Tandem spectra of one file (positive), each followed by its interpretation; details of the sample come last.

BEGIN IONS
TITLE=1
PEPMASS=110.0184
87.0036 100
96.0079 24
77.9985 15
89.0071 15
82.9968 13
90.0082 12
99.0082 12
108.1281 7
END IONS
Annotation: Likely magnesium adduct ion: MgC2H7O2Na+. (p = 0.81). Eluted at 3.4 min.

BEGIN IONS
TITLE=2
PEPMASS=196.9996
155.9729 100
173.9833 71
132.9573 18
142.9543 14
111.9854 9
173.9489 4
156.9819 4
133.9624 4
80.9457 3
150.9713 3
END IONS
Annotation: Likely inorganic or metal-containing ion. (p = 0.80). Eluted at 3.4 min.

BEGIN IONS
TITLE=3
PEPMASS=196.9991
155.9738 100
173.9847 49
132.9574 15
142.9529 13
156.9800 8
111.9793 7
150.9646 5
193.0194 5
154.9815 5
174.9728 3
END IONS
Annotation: Likely inorganic or metal-containing ion. (p = 0.80). Eluted at 3.4 min.

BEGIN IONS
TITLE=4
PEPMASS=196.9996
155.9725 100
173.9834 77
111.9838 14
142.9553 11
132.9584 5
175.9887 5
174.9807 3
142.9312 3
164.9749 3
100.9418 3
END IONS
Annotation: Likely inorganic or metal-containing ion. (p = 0.80). Eluted at 3.4 min.

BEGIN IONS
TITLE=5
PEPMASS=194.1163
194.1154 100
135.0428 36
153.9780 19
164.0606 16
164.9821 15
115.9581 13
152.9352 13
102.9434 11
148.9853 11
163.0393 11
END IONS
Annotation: Ion formula probably C11H16NO2+. This scan alone may not settle the call. Eluted at 3.4 min.

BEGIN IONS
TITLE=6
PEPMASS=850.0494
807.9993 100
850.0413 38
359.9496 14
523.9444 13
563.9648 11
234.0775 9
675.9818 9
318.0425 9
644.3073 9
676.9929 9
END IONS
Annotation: Mass differences fit C3H6 to 807.9993. Eluted at 3.5 min.

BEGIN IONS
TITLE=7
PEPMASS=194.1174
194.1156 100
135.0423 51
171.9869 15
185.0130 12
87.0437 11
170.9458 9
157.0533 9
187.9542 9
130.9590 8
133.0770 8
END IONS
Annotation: Ion formula probably C11H16NO2+. Eluted at 3.5 min.

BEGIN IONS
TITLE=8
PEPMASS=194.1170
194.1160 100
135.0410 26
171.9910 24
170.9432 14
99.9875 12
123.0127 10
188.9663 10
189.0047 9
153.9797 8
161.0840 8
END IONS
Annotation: Ion formula probably C11H16NO2+. This scan alone may not settle the call. Eluted at 3.5 min.

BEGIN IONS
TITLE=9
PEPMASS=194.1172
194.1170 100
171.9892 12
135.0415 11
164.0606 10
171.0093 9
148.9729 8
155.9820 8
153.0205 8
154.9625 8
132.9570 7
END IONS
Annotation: Ion formula probably C11H16NO2+. Eluted at 3.6 min.

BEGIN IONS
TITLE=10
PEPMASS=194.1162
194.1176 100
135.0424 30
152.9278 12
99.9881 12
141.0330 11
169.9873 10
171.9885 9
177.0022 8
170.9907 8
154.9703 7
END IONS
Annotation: Ion formula probably C11H16NO2+. This scan alone may not settle the call. Eluted at 3.6 min.

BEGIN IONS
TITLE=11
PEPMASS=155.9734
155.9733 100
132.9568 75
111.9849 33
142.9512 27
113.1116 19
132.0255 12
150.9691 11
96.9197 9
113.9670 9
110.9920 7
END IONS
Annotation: Likely inorganic or metal-containing ion. (p = 0.80). Eluted at 3.6 min.

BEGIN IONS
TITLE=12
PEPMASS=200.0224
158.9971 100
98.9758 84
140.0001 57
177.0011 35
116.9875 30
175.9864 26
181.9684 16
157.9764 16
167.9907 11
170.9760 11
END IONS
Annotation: Likely calcium adduct ion: CaC6H10NO4+. (p = 0.96). Eluted at 3.6 min.

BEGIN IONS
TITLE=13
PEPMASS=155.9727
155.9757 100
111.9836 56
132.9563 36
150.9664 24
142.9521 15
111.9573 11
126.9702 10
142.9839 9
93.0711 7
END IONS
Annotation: Likely inorganic or metal-containing ion. (p = 0.80). Eluted at 3.6 min.

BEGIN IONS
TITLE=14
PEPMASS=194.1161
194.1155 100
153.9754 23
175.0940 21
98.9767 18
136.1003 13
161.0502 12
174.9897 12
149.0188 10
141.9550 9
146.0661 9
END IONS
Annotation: Ion formula probably C11H16NO2+. This scan alone may not settle the call. Eluted at 3.6 min.

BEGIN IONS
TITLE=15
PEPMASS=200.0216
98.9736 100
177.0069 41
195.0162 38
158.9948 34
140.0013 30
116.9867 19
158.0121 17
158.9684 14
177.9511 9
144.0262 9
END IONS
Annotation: Likely calcium adduct ion: CaC6H10NO4+. (p = 0.97). Eluted at 3.7 min.

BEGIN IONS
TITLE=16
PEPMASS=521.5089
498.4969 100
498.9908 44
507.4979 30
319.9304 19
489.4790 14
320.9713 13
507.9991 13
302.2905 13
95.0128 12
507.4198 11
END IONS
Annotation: Mass differences fit CH4O to 489.4790. Eluted at 3.7 min.

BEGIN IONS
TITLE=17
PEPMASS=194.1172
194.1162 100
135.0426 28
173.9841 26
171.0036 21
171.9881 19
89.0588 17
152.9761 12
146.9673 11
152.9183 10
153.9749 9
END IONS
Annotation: Ion formula probably C11H16NO2+. Eluted at 3.7 min.

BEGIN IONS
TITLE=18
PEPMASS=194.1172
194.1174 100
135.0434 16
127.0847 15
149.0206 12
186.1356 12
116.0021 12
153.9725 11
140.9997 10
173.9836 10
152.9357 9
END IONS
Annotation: Ion formula probably C11H16NO2+. Eluted at 3.8 min.

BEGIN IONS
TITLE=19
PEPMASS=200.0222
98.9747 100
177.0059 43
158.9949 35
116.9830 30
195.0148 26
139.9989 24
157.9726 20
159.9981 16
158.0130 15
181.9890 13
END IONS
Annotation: Likely calcium adduct ion: CaC6H10NO4+. (p = 0.97). Eluted at 3.8 min.

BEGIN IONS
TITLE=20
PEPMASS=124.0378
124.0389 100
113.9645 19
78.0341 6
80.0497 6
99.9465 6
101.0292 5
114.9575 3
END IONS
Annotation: Likely inorganic or metal-containing ion. This scan alone may not settle the call. (p = 0.78). Eluted at 3.8 min.

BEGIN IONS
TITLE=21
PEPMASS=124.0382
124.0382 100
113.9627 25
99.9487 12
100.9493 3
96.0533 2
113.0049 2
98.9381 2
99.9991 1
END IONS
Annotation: Likely inorganic or metal-containing ion. (p = 0.80). Eluted at 3.8 min.

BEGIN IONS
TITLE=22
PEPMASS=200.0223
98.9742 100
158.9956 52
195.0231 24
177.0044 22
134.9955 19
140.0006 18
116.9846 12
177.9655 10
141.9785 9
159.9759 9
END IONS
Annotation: Likely calcium adduct ion: CaC6H10NO4+. This scan alone may not settle the call. (p = 0.95). Eluted at 3.8 min.

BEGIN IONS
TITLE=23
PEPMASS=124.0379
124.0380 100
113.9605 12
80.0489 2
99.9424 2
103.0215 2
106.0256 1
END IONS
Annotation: Likely inorganic or metal-containing ion. This scan alone may not settle the call. (p = 0.78). Eluted at 3.8 min.

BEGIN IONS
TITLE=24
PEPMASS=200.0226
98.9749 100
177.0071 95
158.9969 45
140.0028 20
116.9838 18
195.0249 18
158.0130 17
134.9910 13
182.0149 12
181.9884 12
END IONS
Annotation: Likely calcium adduct ion: CaC6H10NO4+. (p = 0.97). Eluted at 3.8 min.

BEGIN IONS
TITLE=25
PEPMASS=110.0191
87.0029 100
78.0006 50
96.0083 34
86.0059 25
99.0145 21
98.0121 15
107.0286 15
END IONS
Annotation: Likely magnesium adduct ion: MgC2H7O2Na+. (p = 0.81). Eluted at 3.8 min.

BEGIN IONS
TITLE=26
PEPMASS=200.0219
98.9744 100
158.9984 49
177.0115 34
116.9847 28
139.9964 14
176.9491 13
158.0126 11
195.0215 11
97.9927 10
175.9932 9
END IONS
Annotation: Likely calcium adduct ion: CaC6H10NO4+. (p = 0.97). Eluted at 3.9 min.

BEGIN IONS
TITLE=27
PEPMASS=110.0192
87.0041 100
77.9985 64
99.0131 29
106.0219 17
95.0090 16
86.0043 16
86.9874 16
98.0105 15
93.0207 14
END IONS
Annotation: Likely magnesium adduct ion: MgC2H7O2Na+. This scan alone may not settle the call. (p = 0.80). Eluted at 3.9 min.

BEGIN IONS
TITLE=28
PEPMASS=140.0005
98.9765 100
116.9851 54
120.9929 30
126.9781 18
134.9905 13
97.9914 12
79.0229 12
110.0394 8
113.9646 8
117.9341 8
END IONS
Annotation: Likely inorganic or metal-containing ion. (p = 0.80). Eluted at 3.9 min.

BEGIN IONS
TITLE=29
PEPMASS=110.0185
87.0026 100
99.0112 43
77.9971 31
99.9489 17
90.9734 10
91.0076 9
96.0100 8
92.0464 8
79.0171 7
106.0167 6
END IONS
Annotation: Likely magnesium adduct ion: MgC2H7O2Na+. (p = 0.81). Eluted at 3.9 min.

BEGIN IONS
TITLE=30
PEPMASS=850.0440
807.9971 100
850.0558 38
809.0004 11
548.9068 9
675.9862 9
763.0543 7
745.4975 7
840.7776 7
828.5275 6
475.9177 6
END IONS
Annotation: Mass differences fit C3H6 to 807.9971. Eluted at 3.9 min.

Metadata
Organism or sample type: Mus musculus
Mass spectrometer: maXis
Sample metadata: health: autism spectrum disorder model
Project: CalTech murine model autism study 1st set
Accession: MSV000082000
